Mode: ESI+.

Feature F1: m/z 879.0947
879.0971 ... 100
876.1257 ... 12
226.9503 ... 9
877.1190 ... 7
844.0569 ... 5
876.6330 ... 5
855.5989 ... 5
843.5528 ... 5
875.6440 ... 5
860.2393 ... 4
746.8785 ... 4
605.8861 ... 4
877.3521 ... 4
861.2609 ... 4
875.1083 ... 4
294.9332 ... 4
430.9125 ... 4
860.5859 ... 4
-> Losses from the precursor: H2O + NH3 to 844.0569. Elutes at 600 s.

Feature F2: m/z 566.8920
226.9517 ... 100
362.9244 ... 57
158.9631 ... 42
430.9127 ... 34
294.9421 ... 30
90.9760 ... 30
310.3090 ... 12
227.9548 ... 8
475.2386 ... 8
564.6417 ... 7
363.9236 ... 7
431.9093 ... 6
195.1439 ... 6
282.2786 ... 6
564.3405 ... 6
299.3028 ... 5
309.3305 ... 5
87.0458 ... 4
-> Reads as inorganic or metal-containing ion. Elutes at 602 s.

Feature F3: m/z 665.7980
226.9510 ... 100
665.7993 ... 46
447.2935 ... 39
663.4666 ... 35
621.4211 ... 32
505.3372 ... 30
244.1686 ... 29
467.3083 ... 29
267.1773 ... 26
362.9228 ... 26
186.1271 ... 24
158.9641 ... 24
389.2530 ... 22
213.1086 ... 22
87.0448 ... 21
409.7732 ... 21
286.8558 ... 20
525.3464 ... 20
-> Reads as inorganic or metal-containing ion. This scan alone may not settle the call. Elutes at 603 s.

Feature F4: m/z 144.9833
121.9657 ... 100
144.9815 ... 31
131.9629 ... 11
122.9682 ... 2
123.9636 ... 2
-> Best ion formula, uncertain: C5H2N2NaS+. This scan alone may not settle the call. Some main peaks are unassigned, so the spectrum may be mixed. Elutes at 604 s.

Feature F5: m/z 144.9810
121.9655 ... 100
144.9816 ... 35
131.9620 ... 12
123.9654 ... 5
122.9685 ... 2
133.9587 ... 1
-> Reads as inorganic or metal-containing ion. Elutes at 611 s.

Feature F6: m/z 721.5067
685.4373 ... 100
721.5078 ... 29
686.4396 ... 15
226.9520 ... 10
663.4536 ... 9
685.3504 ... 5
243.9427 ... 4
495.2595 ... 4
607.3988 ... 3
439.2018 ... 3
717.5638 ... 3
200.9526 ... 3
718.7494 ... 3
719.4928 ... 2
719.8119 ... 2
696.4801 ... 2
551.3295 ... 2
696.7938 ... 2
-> Best ion formula, uncertain: C44H70N2O4P+. This ion alone may not settle the call. Some main peaks are unassigned, so the spectrum may be mixed. Elutes at 614 s.

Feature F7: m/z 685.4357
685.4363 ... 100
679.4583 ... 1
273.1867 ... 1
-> Best ion formula, uncertain: C42H63NaO4P+. This ion alone may not settle the call. Elutes at 617 s.

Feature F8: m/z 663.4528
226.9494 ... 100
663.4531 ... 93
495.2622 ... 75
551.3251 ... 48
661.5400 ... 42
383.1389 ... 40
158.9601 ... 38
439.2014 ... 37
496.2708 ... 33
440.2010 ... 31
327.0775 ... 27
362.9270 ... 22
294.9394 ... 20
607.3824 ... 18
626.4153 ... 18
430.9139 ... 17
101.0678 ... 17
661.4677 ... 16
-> Ion formula C42H64O4P+; adduct and structure open. Some main peaks are unassigned, so the spectrum may be mixed. Elutes at 618 s.

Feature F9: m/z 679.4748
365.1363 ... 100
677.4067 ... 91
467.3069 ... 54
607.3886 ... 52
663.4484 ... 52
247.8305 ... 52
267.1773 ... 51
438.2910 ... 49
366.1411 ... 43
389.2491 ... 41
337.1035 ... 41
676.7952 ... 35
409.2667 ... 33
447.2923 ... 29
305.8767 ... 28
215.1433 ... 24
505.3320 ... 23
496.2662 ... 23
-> No confident match or formula. Elutes at 619 s.

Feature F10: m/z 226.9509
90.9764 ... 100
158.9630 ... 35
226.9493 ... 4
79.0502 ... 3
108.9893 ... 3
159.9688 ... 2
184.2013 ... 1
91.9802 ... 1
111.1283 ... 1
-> Reads as inorganic or metal-containing ion. Elutes at 622 s.

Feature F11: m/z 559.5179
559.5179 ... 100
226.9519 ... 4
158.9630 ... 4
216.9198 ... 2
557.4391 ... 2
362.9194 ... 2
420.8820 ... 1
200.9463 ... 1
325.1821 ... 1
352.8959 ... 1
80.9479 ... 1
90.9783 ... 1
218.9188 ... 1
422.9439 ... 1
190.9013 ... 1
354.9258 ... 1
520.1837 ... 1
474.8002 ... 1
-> Best ion formula, uncertain: C34H68N2NaO2+. This ion alone may not settle the call. Elutes at 624 s.

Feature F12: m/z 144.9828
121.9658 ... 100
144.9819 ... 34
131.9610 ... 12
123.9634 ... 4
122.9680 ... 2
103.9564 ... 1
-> Reads as inorganic or metal-containing ion. Elutes at 625 s.

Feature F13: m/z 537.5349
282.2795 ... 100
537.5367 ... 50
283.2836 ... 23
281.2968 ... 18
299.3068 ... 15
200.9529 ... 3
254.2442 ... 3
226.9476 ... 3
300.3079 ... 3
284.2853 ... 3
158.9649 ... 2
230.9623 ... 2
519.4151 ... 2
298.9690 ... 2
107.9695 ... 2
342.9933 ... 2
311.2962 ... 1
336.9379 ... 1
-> Tentatively N-[2-(hexadecanoylamino)ethyl]hexadecanamide, CCCCCCCCCCCCCCCC(=O)NCCNC(=O)CCCCCCCCCCCCCCC or a related isomer (C34H68N2O2, [M+H]+). This scan alone may not settle the call. Elutes at 627 s.
Annotated peaks: 537.5367 = C34H69N2O2+ precursor | 299.3068 = C18H39N2O+ | 282.2795 = C18H36NO+
Possible structures for C34H68N2O2 [M+H]+ (probability): N-[2-(hexadecanoylamino)ethyl]hexadecanamide, CCCCCCCCCCCCCCCC(=O)NCCNC(=O)CCCCCCCCCCCCCCC (0.70) | none of these (0.30)

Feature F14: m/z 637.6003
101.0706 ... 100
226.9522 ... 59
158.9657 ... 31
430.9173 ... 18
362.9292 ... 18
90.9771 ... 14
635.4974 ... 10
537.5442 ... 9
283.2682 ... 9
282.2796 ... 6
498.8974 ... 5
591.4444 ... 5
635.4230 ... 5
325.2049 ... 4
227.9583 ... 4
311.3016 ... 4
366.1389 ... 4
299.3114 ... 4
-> Reads as inorganic or metal-containing ion. Elutes at 628 s.

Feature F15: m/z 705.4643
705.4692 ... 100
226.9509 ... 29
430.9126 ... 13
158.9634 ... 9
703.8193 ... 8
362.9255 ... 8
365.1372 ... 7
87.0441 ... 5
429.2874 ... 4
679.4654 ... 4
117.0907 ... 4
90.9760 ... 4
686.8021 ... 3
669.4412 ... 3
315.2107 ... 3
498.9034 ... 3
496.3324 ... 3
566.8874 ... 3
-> Losses from the precursor: 2 H2O to 669.4412. By mass alone: 87.0441 C4H7O2+. Elutes at 629 s.

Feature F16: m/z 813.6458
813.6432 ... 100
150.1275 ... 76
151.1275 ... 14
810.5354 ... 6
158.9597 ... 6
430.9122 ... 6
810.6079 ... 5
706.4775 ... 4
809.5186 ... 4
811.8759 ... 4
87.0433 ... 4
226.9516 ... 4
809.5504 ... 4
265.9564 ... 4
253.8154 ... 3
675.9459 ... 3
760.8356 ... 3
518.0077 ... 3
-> By mass alone: 150.1275 C10H16N+, 87.0433 C4H7O2+. Elutes at 634 s.

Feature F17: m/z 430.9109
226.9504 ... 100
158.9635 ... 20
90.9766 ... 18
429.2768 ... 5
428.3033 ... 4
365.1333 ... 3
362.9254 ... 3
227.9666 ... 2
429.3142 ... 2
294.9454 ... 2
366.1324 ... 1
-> Reads as inorganic or metal-containing ion. Elutes at 635 s.

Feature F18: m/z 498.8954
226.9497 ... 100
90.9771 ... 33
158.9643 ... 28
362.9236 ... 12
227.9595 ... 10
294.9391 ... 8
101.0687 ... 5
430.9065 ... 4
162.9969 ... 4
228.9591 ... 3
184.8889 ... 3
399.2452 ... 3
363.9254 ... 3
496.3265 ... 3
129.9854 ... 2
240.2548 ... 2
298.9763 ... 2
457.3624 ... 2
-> Reads as inorganic or metal-containing ion. Elutes at 635 s.

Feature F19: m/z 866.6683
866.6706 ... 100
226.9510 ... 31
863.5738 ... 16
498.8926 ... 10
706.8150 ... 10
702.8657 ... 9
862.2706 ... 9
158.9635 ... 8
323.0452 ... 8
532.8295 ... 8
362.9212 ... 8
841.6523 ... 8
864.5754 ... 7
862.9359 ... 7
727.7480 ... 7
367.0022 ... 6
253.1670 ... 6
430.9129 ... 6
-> Best ion formula, uncertain: C48H93NNaO10+. This ion alone may not settle the call. Elutes at 635 s.

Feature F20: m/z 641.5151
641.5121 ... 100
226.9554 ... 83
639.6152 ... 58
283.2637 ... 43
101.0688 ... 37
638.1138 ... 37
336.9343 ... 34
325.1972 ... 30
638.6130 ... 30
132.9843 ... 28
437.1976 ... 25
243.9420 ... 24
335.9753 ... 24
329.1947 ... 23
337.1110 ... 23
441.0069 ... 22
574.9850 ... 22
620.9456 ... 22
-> Best ion formula, uncertain: C41H69O5+. This scan alone may not settle the call. Elutes at 639 s.

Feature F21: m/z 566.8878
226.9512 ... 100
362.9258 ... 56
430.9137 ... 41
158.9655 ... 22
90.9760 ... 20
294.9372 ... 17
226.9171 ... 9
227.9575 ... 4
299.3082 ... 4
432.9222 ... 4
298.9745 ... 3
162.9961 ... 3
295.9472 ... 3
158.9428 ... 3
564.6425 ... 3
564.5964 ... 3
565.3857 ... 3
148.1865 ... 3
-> Reads as inorganic or metal-containing ion. Elutes at 641 s.

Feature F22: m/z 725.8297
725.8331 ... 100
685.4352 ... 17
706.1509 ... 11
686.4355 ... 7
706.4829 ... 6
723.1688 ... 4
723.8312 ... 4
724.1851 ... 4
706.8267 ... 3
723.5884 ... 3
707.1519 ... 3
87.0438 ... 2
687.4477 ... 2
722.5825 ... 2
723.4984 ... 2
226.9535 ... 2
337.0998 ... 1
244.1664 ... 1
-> By mass alone: 87.0438 C4H7O2+. Elutes at 644 s.

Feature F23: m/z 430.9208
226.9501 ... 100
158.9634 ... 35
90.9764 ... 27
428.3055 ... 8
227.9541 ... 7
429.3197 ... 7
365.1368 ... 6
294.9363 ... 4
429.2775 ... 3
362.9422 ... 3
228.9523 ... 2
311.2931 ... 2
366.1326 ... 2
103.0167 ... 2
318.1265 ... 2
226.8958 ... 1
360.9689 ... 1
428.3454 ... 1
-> Reads as inorganic or metal-containing ion. Elutes at 645 s.

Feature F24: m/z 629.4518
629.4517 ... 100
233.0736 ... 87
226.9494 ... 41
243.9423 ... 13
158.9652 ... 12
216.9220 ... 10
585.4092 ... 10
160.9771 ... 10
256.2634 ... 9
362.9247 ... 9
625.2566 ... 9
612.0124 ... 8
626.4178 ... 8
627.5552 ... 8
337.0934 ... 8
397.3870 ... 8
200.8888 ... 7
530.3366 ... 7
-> Best ion formula, uncertain: C37H61N2O6+. This scan alone may not settle the call. Elutes at 646 s.

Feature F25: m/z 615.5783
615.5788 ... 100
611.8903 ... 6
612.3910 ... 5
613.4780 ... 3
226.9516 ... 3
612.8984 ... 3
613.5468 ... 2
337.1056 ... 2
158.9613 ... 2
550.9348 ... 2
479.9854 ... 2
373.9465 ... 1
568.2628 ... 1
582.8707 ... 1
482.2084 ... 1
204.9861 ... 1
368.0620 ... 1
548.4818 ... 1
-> Best ion formula, uncertain: C38H76N2NaO2+. This ion alone may not settle the call. Elutes at 647 s.

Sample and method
Organism: Homo sapiens
Instrument: maXis
Material: feces
Data set: Danone fermentation study
Tags: fecal, fermentation, fermented foods
